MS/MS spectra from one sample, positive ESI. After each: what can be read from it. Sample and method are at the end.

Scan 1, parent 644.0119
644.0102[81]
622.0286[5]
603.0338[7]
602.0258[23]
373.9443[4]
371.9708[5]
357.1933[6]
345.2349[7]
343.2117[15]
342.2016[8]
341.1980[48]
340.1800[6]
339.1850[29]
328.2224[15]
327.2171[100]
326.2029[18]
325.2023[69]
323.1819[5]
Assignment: Likely inorganic or metal-containing ion. A better scan would help confirm this. (p = 0.78). RT = 3 s

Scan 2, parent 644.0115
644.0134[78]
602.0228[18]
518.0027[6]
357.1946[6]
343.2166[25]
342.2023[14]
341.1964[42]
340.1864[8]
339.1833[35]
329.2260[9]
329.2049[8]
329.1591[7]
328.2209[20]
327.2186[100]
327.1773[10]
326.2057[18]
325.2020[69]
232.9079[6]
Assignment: Likely inorganic or metal-containing ion. A better scan would help confirm this. (p = 0.78). RT = 8 s

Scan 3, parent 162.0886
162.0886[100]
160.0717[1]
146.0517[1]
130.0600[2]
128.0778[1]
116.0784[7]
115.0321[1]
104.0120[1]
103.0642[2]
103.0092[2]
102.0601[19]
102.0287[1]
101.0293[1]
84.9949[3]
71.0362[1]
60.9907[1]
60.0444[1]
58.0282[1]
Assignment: Fragments with one fitting formula: 60.0444 C2H6NO+, 58.0282 C2H4NO+. Formula: undetermined. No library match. RT = 15 s

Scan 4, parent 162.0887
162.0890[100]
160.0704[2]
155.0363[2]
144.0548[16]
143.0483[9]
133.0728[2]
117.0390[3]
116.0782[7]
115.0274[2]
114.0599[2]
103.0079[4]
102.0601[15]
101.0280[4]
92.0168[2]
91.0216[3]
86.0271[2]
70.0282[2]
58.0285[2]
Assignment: Fragments with one fitting formula: 58.0285 C2H4NO+. Formula: undetermined. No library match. RT = 17 s

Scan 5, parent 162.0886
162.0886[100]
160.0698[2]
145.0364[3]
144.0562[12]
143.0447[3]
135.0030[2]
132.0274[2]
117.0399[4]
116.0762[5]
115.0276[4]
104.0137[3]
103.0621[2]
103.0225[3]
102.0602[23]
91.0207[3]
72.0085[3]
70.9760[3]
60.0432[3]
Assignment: Fragments with one fitting formula: 72.0085 C2H2NO2+. Formula: undetermined. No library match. RT = 18 s

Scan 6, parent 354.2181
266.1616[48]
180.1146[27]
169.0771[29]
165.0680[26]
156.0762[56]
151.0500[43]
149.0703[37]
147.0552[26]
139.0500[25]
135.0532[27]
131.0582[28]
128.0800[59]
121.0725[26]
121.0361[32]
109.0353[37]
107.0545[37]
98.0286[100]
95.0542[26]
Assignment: Fragments with one fitting formula: 139.0500 C6H7N2O2+. Formula: undetermined. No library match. RT = 20 s

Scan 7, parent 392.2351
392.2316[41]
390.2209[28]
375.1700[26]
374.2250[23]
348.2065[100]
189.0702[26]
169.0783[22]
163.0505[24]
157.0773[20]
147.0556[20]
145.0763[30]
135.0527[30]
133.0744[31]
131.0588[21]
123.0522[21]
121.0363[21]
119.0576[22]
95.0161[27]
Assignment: Precursor loses H2O to 374.2250. Formula: undetermined. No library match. RT = 26 s

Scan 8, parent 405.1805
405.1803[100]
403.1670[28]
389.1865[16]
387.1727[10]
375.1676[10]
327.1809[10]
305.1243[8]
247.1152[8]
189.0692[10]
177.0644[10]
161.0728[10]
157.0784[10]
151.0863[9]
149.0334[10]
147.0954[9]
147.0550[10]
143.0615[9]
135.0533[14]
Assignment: Ion formula probably C24H25N2O4+. A better scan would help confirm this. RT = 28 s

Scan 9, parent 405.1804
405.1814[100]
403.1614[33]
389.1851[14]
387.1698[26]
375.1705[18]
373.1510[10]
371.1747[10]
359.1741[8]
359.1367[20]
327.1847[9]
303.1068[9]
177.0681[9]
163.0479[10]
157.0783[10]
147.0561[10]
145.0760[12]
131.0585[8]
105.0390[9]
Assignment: Ion formula probably C24H25N2O4+. A better scan would help confirm this. RT = 31 s

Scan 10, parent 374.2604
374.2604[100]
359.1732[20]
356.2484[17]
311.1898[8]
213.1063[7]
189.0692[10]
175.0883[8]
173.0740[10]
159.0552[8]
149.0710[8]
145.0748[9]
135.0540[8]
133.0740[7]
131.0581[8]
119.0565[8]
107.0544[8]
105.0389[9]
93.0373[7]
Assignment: Precursor loses H2O to 356.2484. Formula: undetermined. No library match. RT = 31 s

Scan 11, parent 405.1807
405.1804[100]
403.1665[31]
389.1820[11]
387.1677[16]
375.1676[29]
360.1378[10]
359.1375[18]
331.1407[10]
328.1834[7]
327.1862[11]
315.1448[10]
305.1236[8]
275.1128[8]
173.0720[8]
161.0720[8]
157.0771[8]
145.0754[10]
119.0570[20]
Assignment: Ion formula probably C24H25N2O4+. A better scan would help confirm this. RT = 32 s

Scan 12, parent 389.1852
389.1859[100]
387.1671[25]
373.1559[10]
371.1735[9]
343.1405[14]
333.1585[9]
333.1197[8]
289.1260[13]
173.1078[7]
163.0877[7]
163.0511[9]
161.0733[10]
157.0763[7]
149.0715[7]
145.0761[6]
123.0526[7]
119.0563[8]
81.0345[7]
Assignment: Precursor loses H2O to 371.1735. Formula: undetermined. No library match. RT = 34 s

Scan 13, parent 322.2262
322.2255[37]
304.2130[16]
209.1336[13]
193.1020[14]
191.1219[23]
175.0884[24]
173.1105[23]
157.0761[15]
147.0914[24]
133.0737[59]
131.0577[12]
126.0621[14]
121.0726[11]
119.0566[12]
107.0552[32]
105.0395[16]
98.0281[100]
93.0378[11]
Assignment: Formula: undetermined. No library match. RT = 35 s

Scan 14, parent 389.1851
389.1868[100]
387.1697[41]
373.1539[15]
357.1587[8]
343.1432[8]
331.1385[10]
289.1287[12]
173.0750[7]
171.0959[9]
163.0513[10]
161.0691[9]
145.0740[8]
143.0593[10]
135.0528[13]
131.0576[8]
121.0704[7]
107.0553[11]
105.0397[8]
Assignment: Ion formula probably C24H25N2O3+. Possibly formed in the source. RT = 35 s

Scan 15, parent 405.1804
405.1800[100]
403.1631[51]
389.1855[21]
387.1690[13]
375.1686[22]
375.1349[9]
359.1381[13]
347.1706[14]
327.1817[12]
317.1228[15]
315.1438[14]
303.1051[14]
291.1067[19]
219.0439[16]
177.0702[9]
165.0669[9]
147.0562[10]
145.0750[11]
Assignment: Ion formula probably C24H25N2O4+. A better scan would help confirm this. RT = 35 s

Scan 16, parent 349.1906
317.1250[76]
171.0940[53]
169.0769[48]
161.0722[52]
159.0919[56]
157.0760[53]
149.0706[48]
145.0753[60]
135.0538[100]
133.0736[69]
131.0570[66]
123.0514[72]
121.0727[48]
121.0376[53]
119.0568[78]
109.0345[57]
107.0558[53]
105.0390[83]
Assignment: Fragments with one fitting formula: 149.0706 C8H9N2O+. Formula: undetermined. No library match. RT = 36 s

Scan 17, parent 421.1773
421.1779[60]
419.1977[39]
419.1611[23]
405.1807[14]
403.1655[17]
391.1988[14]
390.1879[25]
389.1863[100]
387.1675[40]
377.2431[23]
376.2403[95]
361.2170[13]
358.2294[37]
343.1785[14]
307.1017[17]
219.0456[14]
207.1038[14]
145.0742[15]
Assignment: Probably not a sample metabolite as such: iron adduct ion, FeC18H34N2O4Na+. (p = 0.58). RT = 37 s

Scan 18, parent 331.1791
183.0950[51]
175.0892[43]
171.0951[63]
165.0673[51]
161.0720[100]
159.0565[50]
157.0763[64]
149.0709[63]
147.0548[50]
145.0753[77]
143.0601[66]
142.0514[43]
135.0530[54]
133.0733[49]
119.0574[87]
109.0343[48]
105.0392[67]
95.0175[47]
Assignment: Fragments with one fitting formula: 143.0601 C9H7N2+. Formula: undetermined. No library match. RT = 40 s

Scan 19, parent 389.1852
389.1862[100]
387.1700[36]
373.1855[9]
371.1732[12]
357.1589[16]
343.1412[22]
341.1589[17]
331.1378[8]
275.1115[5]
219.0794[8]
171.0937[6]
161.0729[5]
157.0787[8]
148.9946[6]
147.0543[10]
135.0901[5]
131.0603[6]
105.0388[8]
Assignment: Precursor loses H2O to 371.1732, CH4O to 357.1589. Formula: undetermined. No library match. RT = 42 s

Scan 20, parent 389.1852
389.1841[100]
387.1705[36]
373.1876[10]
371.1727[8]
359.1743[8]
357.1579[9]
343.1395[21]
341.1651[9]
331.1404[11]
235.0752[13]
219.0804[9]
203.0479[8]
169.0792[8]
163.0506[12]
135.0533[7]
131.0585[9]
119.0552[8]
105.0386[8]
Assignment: Precursor loses CH2O to 359.1743, CH4O to 357.1579. Formula: undetermined. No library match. RT = 43 s

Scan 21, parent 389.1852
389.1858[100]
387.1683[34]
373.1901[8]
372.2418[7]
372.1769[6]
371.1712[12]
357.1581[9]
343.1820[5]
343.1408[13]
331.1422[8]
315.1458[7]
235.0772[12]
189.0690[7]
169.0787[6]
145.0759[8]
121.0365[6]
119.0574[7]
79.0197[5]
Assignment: Precursor loses CH4O to 357.1581. Formula: undetermined. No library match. RT = 45 s

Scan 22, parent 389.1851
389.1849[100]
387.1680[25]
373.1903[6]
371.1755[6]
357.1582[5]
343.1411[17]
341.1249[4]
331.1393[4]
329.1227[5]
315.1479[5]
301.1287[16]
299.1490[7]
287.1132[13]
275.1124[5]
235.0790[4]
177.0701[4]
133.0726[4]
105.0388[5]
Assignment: Precursor loses CH4O to 357.1582. Formula: undetermined. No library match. RT = 47 s

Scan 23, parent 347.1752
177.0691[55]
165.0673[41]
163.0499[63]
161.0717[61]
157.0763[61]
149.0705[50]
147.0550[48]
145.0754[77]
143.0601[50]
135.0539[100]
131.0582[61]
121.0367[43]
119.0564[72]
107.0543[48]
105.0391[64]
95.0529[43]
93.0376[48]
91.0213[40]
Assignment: Fragments with one fitting formula: 163.0499 C8H7N2O2+, 149.0705 C8H9N2O+, 147.0550 C8H7N2O+, 143.0601 C9H7N2+. Formula: undetermined. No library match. RT = 48 s

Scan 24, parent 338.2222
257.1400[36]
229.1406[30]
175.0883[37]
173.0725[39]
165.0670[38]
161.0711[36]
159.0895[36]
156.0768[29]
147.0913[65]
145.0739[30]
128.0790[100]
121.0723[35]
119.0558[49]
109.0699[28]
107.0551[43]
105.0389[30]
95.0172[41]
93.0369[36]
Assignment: Formula: undetermined. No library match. RT = 50 s

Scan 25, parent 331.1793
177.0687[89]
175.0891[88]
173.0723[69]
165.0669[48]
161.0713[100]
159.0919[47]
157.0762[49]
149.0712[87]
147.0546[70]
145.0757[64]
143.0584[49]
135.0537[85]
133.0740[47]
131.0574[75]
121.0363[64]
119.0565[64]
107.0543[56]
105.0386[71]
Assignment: Formula: undetermined. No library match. RT = 51 s

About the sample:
Sample origin: Lobophytum sp.
Mass spectrometer: maXis
This injection: material: soft coral extract
Dataset: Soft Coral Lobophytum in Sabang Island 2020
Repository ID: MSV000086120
